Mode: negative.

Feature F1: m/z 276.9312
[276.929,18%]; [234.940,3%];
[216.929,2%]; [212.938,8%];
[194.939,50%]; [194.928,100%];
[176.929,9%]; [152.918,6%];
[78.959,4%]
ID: Likely inorganic or metal-containing ion. Estimated probability 0.80.

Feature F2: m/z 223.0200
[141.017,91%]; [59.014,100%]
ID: Likely salt cluster ion: C6H9O6Na2-. Estimated probability 0.97.

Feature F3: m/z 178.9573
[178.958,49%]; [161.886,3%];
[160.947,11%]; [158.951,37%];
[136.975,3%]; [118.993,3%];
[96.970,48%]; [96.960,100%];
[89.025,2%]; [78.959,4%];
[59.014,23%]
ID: Likely inorganic or metal-containing ion. Estimated probability 0.65.

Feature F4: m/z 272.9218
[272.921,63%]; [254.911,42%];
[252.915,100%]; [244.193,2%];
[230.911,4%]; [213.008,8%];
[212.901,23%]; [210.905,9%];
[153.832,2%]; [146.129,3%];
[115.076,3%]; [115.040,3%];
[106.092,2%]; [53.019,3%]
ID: Precursor loses H2O to 254.911, HF to 252.915, C2H4O2 to 212.901.

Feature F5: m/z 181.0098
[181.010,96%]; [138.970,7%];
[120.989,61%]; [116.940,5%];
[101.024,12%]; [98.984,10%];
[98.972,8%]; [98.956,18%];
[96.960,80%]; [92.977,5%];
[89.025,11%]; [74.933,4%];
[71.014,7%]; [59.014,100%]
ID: Precursor loses C2H4O2 to 120.989.
